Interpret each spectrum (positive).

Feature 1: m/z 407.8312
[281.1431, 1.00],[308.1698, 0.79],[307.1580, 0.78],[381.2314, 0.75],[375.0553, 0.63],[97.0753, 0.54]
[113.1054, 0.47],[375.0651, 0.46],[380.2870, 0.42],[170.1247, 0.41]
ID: Unassigned. The spectrum may be mixed. Eluted at 12.2 min. Collision energy 15.

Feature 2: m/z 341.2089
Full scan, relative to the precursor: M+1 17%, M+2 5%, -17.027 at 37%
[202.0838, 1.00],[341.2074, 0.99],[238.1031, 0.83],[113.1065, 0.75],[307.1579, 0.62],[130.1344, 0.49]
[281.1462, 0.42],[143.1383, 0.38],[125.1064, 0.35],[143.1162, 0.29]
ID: Not annotated. Eluted at 12.2 min. Collision energy 15.

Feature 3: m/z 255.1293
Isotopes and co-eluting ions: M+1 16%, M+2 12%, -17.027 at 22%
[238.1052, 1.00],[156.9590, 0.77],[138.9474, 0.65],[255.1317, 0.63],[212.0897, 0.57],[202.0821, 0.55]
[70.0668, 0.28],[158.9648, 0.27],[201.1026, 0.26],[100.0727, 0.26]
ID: No confident match or formula. Eluted at 12.2 min. Collision energy 15.

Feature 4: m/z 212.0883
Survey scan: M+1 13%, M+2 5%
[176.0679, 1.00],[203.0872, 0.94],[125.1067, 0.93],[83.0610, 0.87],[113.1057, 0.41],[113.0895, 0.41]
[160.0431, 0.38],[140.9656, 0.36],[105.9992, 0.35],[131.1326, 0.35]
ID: Losses from the precursor: 2 H2O to 176.0679. Eluted at 12.2 min. Collision energy 15.

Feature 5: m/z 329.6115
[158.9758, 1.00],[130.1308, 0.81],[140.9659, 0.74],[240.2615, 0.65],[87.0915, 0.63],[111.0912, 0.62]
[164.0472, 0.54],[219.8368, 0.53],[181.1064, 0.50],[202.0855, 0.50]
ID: No annotation. The spectrum may be mixed. Eluted at 12.2 min. Collision energy 15.

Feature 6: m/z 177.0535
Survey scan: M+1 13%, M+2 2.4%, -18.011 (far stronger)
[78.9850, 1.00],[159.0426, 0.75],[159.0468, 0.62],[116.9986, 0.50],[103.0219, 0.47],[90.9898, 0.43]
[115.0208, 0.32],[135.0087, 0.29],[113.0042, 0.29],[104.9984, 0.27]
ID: Losses from the precursor: H2O to 159.0426. Eluted at 12.2 min. Collision energy 15.

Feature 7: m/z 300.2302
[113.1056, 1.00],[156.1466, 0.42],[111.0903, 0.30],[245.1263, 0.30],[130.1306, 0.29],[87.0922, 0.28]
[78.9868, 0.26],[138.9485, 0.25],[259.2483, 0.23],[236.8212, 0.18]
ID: Unknown. The spectrum may be mixed. Eluted at 12.2 min. Collision energy 15.

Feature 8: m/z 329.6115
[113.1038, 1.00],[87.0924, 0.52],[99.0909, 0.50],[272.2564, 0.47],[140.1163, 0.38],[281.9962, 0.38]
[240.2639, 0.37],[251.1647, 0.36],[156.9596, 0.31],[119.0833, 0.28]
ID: Unassigned. The spectrum may be mixed. Eluted at 12.2 min. Collision energy 15.

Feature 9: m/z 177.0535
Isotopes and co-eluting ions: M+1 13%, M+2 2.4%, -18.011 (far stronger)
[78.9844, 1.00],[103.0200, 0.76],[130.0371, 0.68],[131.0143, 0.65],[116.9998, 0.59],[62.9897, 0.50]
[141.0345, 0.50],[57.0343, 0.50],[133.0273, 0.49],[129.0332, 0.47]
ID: No annotation. Eluted at 12.2 min. Collision energy 15.

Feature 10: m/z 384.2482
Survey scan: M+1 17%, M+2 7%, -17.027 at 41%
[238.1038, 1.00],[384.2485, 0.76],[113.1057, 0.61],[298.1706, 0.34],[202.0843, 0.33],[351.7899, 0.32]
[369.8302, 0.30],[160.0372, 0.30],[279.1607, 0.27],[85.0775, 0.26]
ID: Unknown. Eluted at 12.3 min. Collision energy 15.

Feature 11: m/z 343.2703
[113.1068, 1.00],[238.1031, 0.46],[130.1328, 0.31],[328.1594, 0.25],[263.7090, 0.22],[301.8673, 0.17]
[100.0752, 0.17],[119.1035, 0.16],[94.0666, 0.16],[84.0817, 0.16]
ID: Not annotated. The spectrum may be mixed. Eluted at 12.3 min. Collision energy 15.

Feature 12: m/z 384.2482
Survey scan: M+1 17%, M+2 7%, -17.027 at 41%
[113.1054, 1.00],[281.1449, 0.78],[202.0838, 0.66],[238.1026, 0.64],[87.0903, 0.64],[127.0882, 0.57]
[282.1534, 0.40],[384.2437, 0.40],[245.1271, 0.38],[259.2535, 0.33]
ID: No confident match or formula. Eluted at 12.3 min. Collision energy 15.

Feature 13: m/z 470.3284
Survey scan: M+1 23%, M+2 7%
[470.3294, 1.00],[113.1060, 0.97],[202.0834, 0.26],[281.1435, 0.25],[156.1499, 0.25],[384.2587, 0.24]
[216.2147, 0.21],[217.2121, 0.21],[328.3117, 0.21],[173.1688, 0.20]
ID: Not annotated. Eluted at 12.3 min. Collision energy 15.

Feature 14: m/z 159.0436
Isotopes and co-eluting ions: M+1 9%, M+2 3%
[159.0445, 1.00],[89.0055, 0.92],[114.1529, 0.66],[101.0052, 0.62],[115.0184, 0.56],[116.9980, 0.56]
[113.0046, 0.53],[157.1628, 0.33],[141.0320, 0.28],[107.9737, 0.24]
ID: Losses from the precursor: H2O to 141.0320. Eluted at 12.3 min. Collision energy 15.

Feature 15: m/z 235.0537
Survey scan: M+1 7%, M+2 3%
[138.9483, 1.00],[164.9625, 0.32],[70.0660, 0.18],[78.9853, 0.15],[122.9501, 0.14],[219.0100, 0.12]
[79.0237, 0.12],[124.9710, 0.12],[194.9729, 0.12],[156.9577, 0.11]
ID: Not annotated. Eluted at 12.3 min. Collision energy 15.

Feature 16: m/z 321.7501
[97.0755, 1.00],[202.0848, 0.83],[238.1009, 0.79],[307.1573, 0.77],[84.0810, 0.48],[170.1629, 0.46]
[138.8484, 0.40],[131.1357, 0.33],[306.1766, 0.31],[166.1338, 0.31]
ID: Unassigned. The spectrum may be mixed. Eluted at 12.3 min. Collision energy 15.

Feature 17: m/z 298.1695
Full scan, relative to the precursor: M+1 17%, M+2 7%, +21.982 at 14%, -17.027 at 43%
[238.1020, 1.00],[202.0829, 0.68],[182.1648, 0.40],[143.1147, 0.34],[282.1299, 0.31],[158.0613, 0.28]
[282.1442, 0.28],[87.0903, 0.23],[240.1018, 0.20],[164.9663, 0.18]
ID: No annotation. Eluted at 12.3 min. Collision energy 15.

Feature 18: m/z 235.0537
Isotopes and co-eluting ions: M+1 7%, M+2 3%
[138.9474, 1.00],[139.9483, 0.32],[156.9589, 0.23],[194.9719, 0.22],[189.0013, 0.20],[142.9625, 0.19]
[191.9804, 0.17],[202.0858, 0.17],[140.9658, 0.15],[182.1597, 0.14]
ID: Unassigned. Eluted at 12.3 min. Collision energy 15.

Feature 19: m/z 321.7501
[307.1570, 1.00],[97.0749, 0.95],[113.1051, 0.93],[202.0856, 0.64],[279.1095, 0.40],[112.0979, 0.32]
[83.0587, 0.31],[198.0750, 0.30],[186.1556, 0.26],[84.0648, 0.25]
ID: Unknown. The spectrum may be mixed. Eluted at 12.3 min. Collision energy 15.

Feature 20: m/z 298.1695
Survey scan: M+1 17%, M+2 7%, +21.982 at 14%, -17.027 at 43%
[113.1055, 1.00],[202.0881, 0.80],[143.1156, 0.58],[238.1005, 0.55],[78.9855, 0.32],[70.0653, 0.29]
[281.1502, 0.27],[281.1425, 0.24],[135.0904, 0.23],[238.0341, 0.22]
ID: Losses from the precursor: NH3 to 281.1425. Eluted at 12.3 min. Collision energy 15.

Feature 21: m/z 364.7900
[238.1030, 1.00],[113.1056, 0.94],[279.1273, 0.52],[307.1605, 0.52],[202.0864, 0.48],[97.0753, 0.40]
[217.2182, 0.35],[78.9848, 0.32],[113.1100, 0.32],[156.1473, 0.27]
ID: Unknown. The spectrum may be mixed. Eluted at 12.3 min. Collision energy 15.

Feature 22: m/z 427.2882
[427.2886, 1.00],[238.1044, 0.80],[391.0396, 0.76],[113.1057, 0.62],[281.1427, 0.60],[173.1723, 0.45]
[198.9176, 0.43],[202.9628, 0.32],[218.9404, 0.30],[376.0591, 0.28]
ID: Not annotated. The spectrum may be mixed. Eluted at 12.3 min. Collision energy 15.

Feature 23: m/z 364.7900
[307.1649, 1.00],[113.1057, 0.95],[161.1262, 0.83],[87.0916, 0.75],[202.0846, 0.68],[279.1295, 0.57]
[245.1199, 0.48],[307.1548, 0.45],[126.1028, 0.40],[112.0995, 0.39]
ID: Unassigned. The spectrum may be mixed. Eluted at 12.3 min. Collision energy 15.

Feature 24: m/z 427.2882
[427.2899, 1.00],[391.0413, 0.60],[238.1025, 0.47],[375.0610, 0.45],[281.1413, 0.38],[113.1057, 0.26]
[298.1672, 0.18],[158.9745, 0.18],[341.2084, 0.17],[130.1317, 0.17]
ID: Unknown. The spectrum may be mixed. Eluted at 12.3 min. Collision energy 15.

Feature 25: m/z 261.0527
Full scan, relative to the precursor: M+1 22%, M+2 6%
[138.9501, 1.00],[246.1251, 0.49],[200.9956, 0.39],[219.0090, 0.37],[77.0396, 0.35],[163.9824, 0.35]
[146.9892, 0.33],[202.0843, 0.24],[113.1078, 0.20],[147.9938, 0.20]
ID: Not annotated. Eluted at 12.3 min. Collision energy 15.

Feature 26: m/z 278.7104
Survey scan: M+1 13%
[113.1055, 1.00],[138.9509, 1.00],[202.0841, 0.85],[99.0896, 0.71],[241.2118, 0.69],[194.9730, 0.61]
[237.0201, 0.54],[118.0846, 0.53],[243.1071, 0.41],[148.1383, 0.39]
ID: Unassigned. Eluted at 12.4 min. Collision energy 15.

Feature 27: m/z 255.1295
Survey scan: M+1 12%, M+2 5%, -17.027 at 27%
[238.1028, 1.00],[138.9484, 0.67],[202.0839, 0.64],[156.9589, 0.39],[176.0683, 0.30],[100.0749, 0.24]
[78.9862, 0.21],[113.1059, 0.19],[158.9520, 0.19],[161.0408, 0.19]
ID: Losses from the precursor: NH3 to 238.1028. Eluted at 12.4 min. Collision energy 15.

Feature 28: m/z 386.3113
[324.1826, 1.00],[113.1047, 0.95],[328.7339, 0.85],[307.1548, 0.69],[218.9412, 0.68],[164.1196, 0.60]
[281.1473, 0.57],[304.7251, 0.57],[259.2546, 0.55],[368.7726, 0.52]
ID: Not annotated. The spectrum may be mixed. Eluted at 12.4 min. Collision energy 15.

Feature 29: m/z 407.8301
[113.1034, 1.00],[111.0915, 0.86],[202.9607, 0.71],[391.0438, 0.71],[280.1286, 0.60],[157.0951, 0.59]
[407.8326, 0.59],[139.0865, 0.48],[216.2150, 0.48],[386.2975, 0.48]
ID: Unassigned. The spectrum may be mixed. Eluted at 12.4 min. Collision energy 15.

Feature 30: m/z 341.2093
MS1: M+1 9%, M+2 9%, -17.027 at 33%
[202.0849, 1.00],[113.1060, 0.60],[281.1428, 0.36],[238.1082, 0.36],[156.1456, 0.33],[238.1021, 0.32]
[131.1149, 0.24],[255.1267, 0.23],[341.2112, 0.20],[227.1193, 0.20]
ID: No annotation. Eluted at 12.4 min. Collision energy 15.

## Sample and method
Mass spectrometer: Waters SYNAPT G2-S
